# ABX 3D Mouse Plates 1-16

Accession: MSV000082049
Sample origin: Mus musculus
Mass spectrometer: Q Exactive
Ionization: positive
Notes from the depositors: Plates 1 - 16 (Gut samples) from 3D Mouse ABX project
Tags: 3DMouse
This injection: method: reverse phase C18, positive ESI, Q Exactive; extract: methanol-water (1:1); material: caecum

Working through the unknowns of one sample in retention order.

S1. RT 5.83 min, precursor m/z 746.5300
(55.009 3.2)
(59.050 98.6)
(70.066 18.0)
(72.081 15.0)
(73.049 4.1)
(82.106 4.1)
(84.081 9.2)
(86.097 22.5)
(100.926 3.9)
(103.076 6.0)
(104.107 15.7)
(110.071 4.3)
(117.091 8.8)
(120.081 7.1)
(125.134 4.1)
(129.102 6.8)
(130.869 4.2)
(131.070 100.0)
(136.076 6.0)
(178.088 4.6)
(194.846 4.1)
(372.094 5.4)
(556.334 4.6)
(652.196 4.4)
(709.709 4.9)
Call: Tentative composition C36H76NO14+.
Peak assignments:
59.050 = C3H7O+
103.076 = C5H11O2+
117.091 = C6H13O2+
131.070 = C6H11O3+

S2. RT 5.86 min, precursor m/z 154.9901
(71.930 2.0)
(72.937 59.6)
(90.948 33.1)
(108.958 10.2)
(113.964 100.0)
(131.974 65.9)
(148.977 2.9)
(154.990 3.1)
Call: Likely inorganic or metal-containing ion.

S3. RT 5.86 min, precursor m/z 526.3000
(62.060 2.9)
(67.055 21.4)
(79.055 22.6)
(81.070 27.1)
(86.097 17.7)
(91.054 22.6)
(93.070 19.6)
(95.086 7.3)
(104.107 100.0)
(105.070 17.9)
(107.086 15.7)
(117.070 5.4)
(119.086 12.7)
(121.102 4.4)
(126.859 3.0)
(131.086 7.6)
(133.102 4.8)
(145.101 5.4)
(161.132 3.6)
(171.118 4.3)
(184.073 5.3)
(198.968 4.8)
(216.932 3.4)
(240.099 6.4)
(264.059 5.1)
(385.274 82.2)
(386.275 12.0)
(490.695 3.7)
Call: Fragments with one fitting formula: 145.101 C11H13+, 131.086 C10H11+, 119.086 C9H11+, 117.070 C9H9+, 107.086 C8H11+, 105.070 C8H9+, 104.107 C5H14NO+, 95.086 C7H11+, 93.070 C7H9+, 91.054 C7H7+, 86.097 C5H12N+, 81.070 C6H9+, 79.055 C6H7+, 67.055 C5H7+. Commonly read as 104.107 (choline), 91.054 (benzyl or tropylium), though other structures fit. Candidate ion formulas, none certain: C27H44NO9+ (90% of fragment height).

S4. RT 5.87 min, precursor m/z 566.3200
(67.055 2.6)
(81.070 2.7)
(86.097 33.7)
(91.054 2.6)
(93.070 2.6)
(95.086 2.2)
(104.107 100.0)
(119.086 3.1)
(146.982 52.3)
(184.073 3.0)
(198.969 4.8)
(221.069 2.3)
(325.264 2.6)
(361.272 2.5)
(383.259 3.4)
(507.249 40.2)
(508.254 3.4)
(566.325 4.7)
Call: A weak lead: LPC 20:4, C28H50NO7P, [M+Na]+.
Peak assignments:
86.097 = C5H12N+
104.107 = C5H14NO+
146.982 = C2H5NaO4P+
507.249 = C25H41NaO7P+ (loss of C3H9N)
566.325 = C28H50NNaO7P+ precursor

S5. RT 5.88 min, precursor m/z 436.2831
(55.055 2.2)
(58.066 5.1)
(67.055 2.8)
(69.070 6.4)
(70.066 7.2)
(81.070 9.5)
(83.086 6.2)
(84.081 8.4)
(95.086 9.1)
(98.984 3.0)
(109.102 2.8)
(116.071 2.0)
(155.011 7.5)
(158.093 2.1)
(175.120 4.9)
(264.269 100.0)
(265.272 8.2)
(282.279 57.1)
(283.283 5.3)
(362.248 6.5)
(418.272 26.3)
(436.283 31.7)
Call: A weak lead: LPE O-16:2, C21H42NO6P, [M+H]+.
Peak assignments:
58.066 = C3H8N+
69.070 = C5H9+
70.066 = C4H8N+
81.070 = C6H9+
83.086 = C6H11+
84.081 = C5H10N+
95.086 = C7H11+
155.011 = C3H8O5P+
264.269 = C18H34N+
282.279 = C18H36NO+
362.248 = C18H37NO4P+ (loss of C3H6O2)
418.272 = C21H41NO5P+ (loss of H2O)
436.283 = C21H43NO6P+ precursor

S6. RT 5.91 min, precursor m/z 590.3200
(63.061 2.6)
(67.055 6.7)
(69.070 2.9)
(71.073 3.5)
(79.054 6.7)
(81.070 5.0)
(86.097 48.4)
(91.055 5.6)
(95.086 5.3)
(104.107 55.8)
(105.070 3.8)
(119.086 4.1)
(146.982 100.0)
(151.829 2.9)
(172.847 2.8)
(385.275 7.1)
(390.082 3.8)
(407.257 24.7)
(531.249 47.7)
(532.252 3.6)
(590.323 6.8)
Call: A weak lead: LPC 22:6, C30H50NO7P, [M+Na]+.
Peak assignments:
67.055 = C5H7+
79.054 = C6H7+
81.070 = C6H9+
86.097 = C5H12N+
91.055 = C7H7+
95.086 = C7H11+
104.107 = C5H14NO+
119.086 = C9H11+
146.982 = C2H5NaO4P+
385.275 = C25H37O3+
531.249 = C27H41NaO7P+ (loss of C3H9N)
590.323 = C30H50NNaO7P+ precursor

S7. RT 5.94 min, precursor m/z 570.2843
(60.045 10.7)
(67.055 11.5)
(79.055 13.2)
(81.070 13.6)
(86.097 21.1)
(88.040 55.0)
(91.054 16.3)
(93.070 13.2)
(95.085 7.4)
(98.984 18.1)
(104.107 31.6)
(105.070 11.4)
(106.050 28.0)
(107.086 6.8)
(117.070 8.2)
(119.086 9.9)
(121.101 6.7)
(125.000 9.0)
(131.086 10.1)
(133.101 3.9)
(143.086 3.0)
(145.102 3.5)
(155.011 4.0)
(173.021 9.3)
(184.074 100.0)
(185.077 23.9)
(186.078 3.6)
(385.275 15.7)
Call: A weak lead: LPS 22:6, C28H44NO9P, [M+H]+.
Peak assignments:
60.045 = C2H6NO+
67.055 = C5H7+
79.055 = C6H7+
81.070 = C6H9+
86.097 = C5H12N+
88.040 = C3H6NO2+
91.054 = C7H7+
93.070 = C7H9+
95.085 = C7H11+
98.984 = H4O4P+
104.107 = C5H14NO+
105.070 = C8H9+
106.050 = C3H8NO3+
107.086 = C8H11+
117.070 = C9H9+
119.086 = C9H11+
121.101 = C9H13+
125.000 = C2H6O4P+
131.086 = C10H11+
173.021 = C3H10O6P+
184.074 = C5H15NO4P+
385.275 = C25H37O3+

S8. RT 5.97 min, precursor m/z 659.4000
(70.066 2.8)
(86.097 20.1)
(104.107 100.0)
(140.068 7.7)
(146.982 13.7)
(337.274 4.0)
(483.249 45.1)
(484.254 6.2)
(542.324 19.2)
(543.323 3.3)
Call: Fragments with one fitting formula: 104.107 C5H14NO+, 86.097 C5H12N+. Commonly read as 104.107 (choline), 86.097 (leucine or isoleucine immonium), though other structures fit.

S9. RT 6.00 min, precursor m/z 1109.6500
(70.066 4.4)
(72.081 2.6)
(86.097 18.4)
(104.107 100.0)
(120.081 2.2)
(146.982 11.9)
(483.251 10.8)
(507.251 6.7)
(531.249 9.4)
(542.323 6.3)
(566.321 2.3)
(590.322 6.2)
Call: Tentative composition C56H100N2NaO14P2+.
Peak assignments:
70.066 = C4H8N+
86.097 = C5H12N+
104.107 = C5H14NO+
146.982 = C2H5NaO4P+

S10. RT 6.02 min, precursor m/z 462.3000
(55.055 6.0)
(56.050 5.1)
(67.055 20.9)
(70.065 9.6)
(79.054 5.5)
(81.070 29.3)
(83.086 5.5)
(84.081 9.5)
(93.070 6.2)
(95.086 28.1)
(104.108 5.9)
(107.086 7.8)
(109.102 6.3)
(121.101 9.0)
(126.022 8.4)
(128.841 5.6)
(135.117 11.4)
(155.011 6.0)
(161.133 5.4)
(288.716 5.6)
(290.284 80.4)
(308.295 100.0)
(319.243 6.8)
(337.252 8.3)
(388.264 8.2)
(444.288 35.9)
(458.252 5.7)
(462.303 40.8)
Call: Likely the lipid LPE O-18:3 (C23H44NO6P, [M+H]+).
Peak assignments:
55.055 = C4H7+
56.050 = C3H6N+
67.055 = C5H7+
70.065 = C4H8N+
79.054 = C6H7+
81.070 = C6H9+
83.086 = C6H11+
84.081 = C5H10N+
93.070 = C7H9+
95.086 = C7H11+
104.108 = C5H14NO+
107.086 = C8H11+
109.102 = C8H13+
121.101 = C9H13+
135.117 = C10H15+
155.011 = C3H8O5P+
161.133 = C12H17+
290.284 = C20H36N+
308.295 = C20H38NO+
337.252 = C17H38O4P+
388.264 = C20H39NO4P+ (loss of C3H6O2)
444.288 = C23H43NO5P+ (loss of H2O)
462.303 = C23H45NO6P+ precursor

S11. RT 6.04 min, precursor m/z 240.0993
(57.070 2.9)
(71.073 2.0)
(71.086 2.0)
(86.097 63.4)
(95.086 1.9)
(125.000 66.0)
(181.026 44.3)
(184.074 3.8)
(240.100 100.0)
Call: Tentatively C[N+](C)(C)CCOP(=O)(O)OCCC=O or a related isomer (C8H19NO5P, [M]+). Likely class: Organic phosphoric acids and derivatives.
Peak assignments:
57.070 = C4H9+
86.097 = C5H12N+
125.000 = C2H6O4P+
181.026 = C5H10O5P+ (loss of C3H9N)
184.074 = C5H15NO4P+ (loss of C3H4O)
240.100 = C8H19NO5P+ precursor
Chance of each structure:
Glycero-3-phosphocholine, C[N+](C)(C)CCOP(=O)([O-])OCC(O)CO as [M+H-H2O]+, p=30%
C[N+](C)(C)CCOP(=O)(O)OCCC=O as [M]+, p=21%
C[N+](C)(C)CCOP(=O)([O-])OCC1CO1 as [M+H]+, p=6%
2-oxopropyl 2-(trimethylazaniumyl)ethyl phosphate, CC(=O)COP(=O)([O-])OCC[N+](C)(C)C as [M]+, p=6%
something else, p=37%

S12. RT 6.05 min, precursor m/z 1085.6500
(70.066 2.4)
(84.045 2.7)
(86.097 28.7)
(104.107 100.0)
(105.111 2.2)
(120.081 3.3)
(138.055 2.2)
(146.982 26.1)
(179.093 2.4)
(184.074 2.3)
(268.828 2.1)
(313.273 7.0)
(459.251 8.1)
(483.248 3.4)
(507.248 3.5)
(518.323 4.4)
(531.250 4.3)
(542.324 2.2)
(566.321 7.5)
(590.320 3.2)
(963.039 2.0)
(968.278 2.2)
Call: A weak lead: LPC 19:3, C27H50NO7P, [2M+Na]+. Another ion of the same compound would help confirm this.
Peak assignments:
86.097 = C5H12N+
104.107 = C5H14NO+
146.982 = C2H5NaO4P+

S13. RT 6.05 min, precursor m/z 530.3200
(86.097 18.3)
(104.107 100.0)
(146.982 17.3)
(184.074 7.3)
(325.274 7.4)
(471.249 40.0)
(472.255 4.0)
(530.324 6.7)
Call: A weak lead: LPC 17:1, C25H50NO7P, [M+Na]+.
Peak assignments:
86.097 = C5H12N+
104.107 = C5H14NO+
146.982 = C2H5NaO4P+
325.274 = C20H37O3+
471.249 = C22H41NaO7P+ (loss of C3H9N)
530.324 = C25H50NNaO7P+ precursor

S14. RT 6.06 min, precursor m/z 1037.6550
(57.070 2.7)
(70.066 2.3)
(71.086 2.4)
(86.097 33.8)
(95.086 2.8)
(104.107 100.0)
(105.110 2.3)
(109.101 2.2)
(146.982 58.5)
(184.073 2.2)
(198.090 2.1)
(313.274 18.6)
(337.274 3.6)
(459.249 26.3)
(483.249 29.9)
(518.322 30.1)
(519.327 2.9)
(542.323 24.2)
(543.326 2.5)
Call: Likely the lipid LPC 17:1 (C25H50NO7P, [2M+Na]+). Another ion of the same compound would help confirm this.
Peak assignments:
86.097 = C5H12N+
104.107 = C5H14NO+
146.982 = C2H5NaO4P+

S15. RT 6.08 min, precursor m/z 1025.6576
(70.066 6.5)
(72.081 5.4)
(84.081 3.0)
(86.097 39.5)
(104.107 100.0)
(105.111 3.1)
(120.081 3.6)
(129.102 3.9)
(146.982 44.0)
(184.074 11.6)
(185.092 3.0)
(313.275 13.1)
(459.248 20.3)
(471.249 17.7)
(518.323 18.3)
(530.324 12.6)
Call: Fragments with one fitting formula: 104.107 C5H14NO+, 86.097 C5H12N+, 72.081 C4H10N+, 70.066 C4H8N+. Commonly read as 104.107 (choline), though other structures fit.

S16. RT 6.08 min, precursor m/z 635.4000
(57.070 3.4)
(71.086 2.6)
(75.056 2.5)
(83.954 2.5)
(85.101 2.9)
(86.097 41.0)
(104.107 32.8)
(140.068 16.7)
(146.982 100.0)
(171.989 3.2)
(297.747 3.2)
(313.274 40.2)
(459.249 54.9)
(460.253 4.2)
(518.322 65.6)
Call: Fragments with one fitting formula: 104.107 C5H14NO+, 86.097 C5H12N+. Commonly read as 104.107 (choline), 86.097 (leucine or isoleucine immonium), though other structures fit.

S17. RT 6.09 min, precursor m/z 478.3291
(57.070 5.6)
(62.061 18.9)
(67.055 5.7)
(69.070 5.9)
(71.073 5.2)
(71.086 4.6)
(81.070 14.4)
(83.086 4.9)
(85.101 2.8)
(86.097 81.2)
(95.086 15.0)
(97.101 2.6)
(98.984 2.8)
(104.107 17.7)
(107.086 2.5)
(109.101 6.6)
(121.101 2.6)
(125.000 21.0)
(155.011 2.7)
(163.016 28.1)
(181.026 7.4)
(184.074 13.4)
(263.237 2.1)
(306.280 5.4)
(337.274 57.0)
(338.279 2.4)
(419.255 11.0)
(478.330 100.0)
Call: Likely the lipid LPC 16:0 (C24H50NO7P, [M+H-H2O]+).
Peak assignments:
57.070 = C4H9+
62.061 = C2H8NO+
67.055 = C5H7+
69.070 = C5H9+
71.086 = C5H11+
81.070 = C6H9+
83.086 = C6H11+
86.097 = C5H12N+
95.086 = C7H11+
104.107 = C5H14NO+
109.101 = C8H13+
125.000 = C2H6O4P+
163.016 = C5H8O4P+
181.026 = C5H10O5P+
184.074 = C5H15NO4P+
306.280 = C20H36NO+
337.274 = C21H37O3+
419.255 = C21H40O6P+ (loss of C3H9N)
478.330 = C24H49NO6P+ precursor

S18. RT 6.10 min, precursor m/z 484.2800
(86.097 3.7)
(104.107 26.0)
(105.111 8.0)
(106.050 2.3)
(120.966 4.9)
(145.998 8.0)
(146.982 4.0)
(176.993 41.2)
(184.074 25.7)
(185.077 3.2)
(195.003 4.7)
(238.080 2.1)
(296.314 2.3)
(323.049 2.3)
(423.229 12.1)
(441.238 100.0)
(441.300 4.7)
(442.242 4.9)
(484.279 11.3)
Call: A weak lead: LPE O-18:3, C23H44NO6P, [M+Na]+.
Peak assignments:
104.107 = C5H14NO+
145.998 = C2H6NNaO3P+
146.982 = C2H5NaO4P+
176.993 = C3H7NaO5P+
195.003 = C3H9NaO6P+
423.229 = C21H37NaO5P+ (loss of C2H7NO)
441.238 = C21H39NaO6P+ (loss of C2H5N)
484.279 = C23H44NNaO6P+ precursor

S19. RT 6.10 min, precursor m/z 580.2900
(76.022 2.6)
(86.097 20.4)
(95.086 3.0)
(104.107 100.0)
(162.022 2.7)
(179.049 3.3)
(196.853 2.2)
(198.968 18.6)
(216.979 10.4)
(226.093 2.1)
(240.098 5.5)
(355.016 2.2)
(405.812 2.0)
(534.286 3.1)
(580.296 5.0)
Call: Fragments with one fitting formula: 104.107 C5H14NO+, 86.097 C5H12N+. Commonly read as 104.107 (choline), 86.097 (leucine or isoleucine immonium), though other structures fit. Candidate ion formulas, none certain: C34H46NO3S2+ (89% of fragment height); C28H47NNaO8S+ (89% of fragment height).
